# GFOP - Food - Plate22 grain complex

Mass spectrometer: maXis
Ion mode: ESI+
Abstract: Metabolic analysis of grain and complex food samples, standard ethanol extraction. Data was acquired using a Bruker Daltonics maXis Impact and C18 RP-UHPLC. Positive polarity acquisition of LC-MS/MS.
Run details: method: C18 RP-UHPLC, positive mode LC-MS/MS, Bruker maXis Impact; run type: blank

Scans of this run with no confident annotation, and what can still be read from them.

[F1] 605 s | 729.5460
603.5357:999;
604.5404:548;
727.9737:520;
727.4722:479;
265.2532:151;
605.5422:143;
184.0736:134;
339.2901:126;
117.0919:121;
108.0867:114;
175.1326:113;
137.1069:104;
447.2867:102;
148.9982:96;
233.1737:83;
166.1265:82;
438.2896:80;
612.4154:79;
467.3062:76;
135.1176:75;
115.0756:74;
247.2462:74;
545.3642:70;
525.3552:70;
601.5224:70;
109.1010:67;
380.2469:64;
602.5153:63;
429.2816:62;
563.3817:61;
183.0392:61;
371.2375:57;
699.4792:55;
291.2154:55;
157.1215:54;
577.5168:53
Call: Tentatively CCCCCC=CCC=CCCCCCCCC(=O)OC(COC(=O)CCCCCCCCCCCCCCCCC)COP(=O)(O)OCC or a related isomer (C41H77O8P, [M+H]+). A better scan would help confirm this.
Peak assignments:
- 604.5404 = C39H72O4+•
- 603.5357 = C39H71O4+
- 577.5168 = C37H69O4+
- 447.2867 = C23H44O6P+
- 371.2375 = C27H31O+
- 339.2901 = C21H39O3+
- 291.2154 = C15H31O5+
- 265.2532 = C18H33O+
- 233.1737 = C12H25O4+
- 184.0736 = C9H12O4+•
- 175.1326 = C9H19O3+
- 157.1215 = C9H17O2+
- 135.1176 = C10H15+
- 117.0919 = C6H13O2+
- 115.0756 = C6H11O2+
- 109.1010 = C8H13+
Candidates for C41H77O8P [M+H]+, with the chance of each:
- 53% CCCCCC=CCC=CCCCCCCCC(=O)OC(COC(=O)CCCCCCCCCCCCCCCCC)COP(=O)(O)OCC
- 47% not listed

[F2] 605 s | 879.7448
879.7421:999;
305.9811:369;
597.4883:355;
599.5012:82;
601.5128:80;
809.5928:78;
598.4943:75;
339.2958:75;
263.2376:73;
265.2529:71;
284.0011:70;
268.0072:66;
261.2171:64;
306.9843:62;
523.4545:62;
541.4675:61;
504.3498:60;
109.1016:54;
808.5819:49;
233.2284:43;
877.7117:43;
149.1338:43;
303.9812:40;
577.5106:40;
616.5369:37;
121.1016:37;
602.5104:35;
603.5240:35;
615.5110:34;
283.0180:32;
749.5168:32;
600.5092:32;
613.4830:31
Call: Tentative composition C57H99O6+. A better scan would help confirm this.

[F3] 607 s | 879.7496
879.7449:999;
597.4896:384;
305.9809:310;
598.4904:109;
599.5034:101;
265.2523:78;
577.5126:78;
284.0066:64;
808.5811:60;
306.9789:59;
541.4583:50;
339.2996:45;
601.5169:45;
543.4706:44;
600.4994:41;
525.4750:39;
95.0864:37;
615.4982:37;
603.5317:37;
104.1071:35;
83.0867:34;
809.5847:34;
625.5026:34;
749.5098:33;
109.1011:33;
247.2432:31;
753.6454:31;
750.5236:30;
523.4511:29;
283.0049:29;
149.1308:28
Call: Fragments with one fitting formula: 109.1011 C8H13+, 104.1071 C5H14NO+, 95.0864 C7H11+. No confident formula. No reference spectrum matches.

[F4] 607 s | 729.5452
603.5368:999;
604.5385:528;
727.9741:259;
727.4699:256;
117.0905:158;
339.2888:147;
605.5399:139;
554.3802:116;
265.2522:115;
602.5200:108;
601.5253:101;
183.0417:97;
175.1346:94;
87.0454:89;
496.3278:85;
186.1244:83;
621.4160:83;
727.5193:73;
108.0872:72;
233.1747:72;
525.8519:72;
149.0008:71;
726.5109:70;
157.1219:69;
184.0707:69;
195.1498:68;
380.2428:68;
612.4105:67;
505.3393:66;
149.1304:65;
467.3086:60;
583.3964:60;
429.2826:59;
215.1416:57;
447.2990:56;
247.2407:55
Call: Tentatively CCCCCC=CCC=CCCCCCCCC(=O)OC(COC(=O)CCCCCCCCCCCCCCCCC)COP(=O)(O)OCC or a related isomer (C41H77O8P, [M+H]+). A better scan would help confirm this.
Peak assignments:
- 603.5368 = C39H71O4+
- 339.2888 = C21H39O3+
- 265.2522 = C18H33O+
- 233.1747 = C12H25O4+
- 183.0417 = C5H12O5P+
- 157.1219 = C9H17O2+
- 149.0008 = C4H6O4P+
- 117.0905 = C6H13O2+
Candidates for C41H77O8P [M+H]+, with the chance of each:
- 57% CCCCCC=CCC=CCCCCCCCC(=O)OC(COC(=O)CCCCCCCCCCCCCCCCC)COP(=O)(O)OCC
- 43% not listed

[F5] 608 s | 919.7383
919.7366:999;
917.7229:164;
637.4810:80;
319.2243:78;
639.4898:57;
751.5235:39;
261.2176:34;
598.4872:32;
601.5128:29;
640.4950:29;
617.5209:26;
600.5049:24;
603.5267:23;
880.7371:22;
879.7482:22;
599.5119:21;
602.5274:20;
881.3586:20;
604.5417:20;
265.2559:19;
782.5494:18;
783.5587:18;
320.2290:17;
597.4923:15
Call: Tentative composition C57H100NaO7+.

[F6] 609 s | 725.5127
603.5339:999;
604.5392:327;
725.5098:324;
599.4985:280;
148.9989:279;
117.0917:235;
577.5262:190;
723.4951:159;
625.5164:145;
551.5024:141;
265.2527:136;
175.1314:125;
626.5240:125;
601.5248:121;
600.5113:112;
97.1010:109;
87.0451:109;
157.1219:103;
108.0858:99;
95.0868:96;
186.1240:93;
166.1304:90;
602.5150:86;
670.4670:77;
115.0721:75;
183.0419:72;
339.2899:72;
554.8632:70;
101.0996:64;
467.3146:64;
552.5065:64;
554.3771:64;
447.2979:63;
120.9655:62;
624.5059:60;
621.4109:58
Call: Likely formula C41H73O8P ([M+H]+, ion C41H74O8P+). A better scan would help confirm this.
Peak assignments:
- 725.5098 = C41H74O8P+ precursor
- 626.5240 = C41H70O4+•
- 625.5164 = C41H69O4+ (H5O4P lost)
- 603.5339 = C39H71O4+
- 600.5113 = C39H68O4+•
- 551.5024 = C35H67O4+
- 467.3146 = C23H48O7P+
- 339.2899 = C21H39O3+
- 265.2527 = C18H33O+
- 183.0419 = C5H12O5P+
- 157.1219 = C9H17O2+
- 148.9989 = C4H6O4P+
- 117.0917 = C6H13O2+
- 97.1010 = C7H13+
Candidates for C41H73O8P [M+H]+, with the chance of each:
- 30% CCCCCC=CCC=CCCCCCCCC(=O)OCC(COP(=O)(O)OCC)OC(=O)CCCCCCCC=CCC=CCCCCC
- 8% CCC=CCC=CCC=CCCCCCCCCCC(=O)OC(COC(=O)CCCCCCCC=CCCCCCC)COP(=O)(O)OCC
- 62% not listed

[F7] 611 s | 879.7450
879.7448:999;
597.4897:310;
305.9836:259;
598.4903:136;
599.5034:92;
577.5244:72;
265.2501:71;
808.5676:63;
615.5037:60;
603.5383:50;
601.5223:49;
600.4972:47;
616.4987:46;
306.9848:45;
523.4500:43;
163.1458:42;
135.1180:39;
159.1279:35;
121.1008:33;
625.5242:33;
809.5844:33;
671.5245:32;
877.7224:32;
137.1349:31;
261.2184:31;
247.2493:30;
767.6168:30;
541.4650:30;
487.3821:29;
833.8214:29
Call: Tentative composition C57H99O6+.

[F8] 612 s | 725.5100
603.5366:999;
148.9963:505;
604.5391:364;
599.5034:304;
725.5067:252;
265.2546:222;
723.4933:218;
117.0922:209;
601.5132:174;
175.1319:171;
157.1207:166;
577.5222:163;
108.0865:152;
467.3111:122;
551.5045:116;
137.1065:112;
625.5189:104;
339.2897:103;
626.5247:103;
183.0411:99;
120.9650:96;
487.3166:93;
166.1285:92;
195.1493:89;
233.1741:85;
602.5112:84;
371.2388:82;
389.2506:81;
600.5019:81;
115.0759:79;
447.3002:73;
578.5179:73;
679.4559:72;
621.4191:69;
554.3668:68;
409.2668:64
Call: Likely formula C41H73O8P ([M+H]+, ion C41H74O8P+). A better scan would help confirm this.
Peak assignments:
- 725.5067 = C41H74O8P+ precursor
- 626.5247 = C41H70O4+•
- 625.5189 = C41H69O4+ (H5O4P lost)
- 603.5366 = C39H71O4+
- 599.5034 = C39H67O4+
- 577.5222 = C37H69O4+
- 551.5045 = C35H67O4+
- 487.3166 = C26H48O6P+
- 467.3111 = C23H48O7P+
- 447.3002 = C27H44O3P+
- 371.2388 = C27H31O+
- 339.2897 = C21H39O3+
- 233.1741 = C12H25O4+
- 183.0411 = C5H12O5P+
- 115.0759 = C6H11O2+
Candidates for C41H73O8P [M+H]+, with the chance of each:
- 30% CCCCCC=CCC=CCCCCCCCC(=O)OCC(COP(=O)(O)OCC)OC(=O)CCCCCCCC=CCC=CCCCCC
- 8% CCC=CCC=CCC=CCCCCCCCCCC(=O)OC(COC(=O)CCCCCCCC=CCCCCCC)COP(=O)(O)OCC
- 62% not listed

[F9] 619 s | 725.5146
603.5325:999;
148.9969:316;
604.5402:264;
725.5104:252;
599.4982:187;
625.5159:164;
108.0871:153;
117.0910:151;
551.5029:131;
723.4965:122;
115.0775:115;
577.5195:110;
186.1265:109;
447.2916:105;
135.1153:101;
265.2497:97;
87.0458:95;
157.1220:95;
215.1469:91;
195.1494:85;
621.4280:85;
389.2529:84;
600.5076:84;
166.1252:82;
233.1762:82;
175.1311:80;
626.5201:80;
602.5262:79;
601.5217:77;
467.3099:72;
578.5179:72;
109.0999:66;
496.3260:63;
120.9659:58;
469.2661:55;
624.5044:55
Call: Likely formula C41H73O8P ([M+H]+, ion C41H74O8P+). A better scan would help confirm this.
Peak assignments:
- 725.5104 = C41H74O8P+ precursor
- 621.4280 = C36H62O6P+
- 604.5402 = C39H72O4+•
- 603.5325 = C39H71O4+
- 601.5217 = C39H69O4+
- 577.5195 = C37H69O4+
- 551.5029 = C35H67O4+
- 157.1220 = C9H17O2+
- 117.0910 = C6H13O2+
Candidates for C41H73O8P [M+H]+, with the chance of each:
- 30% CCCCCC=CCC=CCCCCCCCC(=O)OCC(COP(=O)(O)OCC)OC(=O)CCCCCCCC=CCC=CCCCCC
- 7% CCC=CCC=CCC=CCCCCCCCCCC(=O)OC(COC(=O)CCCCCCCC=CCCCCCC)COP(=O)(O)OCC
- 63% not listed

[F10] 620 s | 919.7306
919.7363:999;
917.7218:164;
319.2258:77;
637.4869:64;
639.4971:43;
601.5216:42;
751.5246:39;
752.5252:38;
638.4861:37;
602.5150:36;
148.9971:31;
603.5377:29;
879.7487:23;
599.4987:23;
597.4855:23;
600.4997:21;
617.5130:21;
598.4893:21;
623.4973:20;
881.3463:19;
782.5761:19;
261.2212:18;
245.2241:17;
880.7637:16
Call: Tentative composition C57H100NaO7+.

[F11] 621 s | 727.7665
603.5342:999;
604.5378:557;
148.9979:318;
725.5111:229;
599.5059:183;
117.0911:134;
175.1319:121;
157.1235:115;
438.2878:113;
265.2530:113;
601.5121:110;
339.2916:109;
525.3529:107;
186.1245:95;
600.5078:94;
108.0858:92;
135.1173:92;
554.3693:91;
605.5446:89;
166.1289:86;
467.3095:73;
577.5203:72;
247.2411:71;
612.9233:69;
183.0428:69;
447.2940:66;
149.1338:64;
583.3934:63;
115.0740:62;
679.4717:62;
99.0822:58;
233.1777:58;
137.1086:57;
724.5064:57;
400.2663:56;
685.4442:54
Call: Fragments with one fitting formula: 135.1173 C10H15+, 117.0911 C6H13O2+. No confident formula. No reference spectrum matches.

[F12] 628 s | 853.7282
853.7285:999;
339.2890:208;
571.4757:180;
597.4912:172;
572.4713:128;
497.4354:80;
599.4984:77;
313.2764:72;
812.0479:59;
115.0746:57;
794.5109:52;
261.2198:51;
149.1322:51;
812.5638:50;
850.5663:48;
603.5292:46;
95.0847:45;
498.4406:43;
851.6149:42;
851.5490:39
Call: Tentative composition C55H97O6+.

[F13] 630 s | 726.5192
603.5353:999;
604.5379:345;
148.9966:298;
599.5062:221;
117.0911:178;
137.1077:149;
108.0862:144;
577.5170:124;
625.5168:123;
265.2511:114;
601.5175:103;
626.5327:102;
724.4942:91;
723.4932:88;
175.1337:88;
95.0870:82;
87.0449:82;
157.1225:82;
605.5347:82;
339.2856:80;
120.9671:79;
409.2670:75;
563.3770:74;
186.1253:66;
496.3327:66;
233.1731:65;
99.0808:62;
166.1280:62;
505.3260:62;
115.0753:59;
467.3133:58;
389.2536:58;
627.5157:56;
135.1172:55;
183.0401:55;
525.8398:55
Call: Fragments with one fitting formula: 157.1225 C9H17O2+, 137.1077 C8H13N2+, 135.1172 C10H15+, 117.0911 C6H13O2+, 115.0753 C6H11O2+, 99.0808 C6H11O+. No confident formula. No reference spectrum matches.

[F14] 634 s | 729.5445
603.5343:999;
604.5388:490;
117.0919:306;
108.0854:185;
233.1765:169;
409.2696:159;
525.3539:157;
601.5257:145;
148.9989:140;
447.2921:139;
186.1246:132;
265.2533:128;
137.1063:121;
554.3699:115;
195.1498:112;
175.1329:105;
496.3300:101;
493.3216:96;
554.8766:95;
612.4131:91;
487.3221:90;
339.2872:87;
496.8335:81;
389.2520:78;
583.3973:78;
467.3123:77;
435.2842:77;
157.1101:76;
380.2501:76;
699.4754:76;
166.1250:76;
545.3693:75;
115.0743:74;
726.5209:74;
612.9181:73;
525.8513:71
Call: Likely formula C41H77O8P ([M+H]+, ion C41H78O8P+).
Peak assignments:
- 603.5343 = C39H71O4+
- 467.3123 = C23H48O7P+
- 409.2696 = C20H42O6P+
- 265.2533 = C18H33O+
- 175.1329 = C9H19O3+
- 148.9989 = C4H6O4P+
- 117.0919 = C6H13O2+
Candidates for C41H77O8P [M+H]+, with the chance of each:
- 30% CCCCCCCCC=CCCCCCCCC(=O)OCC(COP(=O)(O)OCC)OC(=O)CCCCCCCC=CCCCCCCCC
- 6% CCCCCCCC=CCCCCCCCC(=O)OCC(COP(=O)(O)OCC)OC(=O)CCCCCCCC=CCCCCCCCCC
- 5% CCCCCCCCC=CCCCCCCCC(=O)OCC(COP(=O)(O)CCO)OC(=O)CCCCCCCC=CCCCCCCCC
- 4% CCCCCCCCC=CCCCCCCCC(=O)OCC(COP(=O)(OC)OC)OC(=O)CCCCCCCC=CCCCCCCCC
- 55% not listed

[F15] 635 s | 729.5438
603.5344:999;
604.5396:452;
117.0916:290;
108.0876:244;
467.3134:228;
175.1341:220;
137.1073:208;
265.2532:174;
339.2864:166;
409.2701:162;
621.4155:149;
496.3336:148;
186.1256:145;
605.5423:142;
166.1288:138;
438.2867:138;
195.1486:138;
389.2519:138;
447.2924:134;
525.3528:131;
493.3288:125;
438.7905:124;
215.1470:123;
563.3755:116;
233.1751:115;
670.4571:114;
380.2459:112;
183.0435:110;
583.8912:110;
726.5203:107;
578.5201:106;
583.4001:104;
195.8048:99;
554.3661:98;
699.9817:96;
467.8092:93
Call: Likely formula C41H77O8P ([M+H]+, ion C41H78O8P+).

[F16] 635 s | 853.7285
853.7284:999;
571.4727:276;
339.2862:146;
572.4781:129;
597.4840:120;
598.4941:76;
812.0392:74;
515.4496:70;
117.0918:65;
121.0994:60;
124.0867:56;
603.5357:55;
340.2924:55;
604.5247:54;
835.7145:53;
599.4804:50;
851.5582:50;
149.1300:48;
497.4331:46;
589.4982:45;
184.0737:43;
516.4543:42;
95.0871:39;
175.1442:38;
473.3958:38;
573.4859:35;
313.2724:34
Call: Tentative composition C55H97O6+.
Peak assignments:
- 853.7284 = C55H97O6+ precursor
- 835.7145 = C55H95O5+ (H2O lost)
- 604.5247 = C42H68O2+•
- 603.5357 = C39H71O4+
- 598.4941 = C39H66O4+•
- 573.4859 = C37H65O4+
- 571.4727 = C37H63O4+
- 516.4543 = C34H60O3+•
- 497.4331 = C34H57O2+
- 313.2724 = C19H37O3+
- 184.0737 = C9H12O4+•
- 117.0918 = C6H13O2+
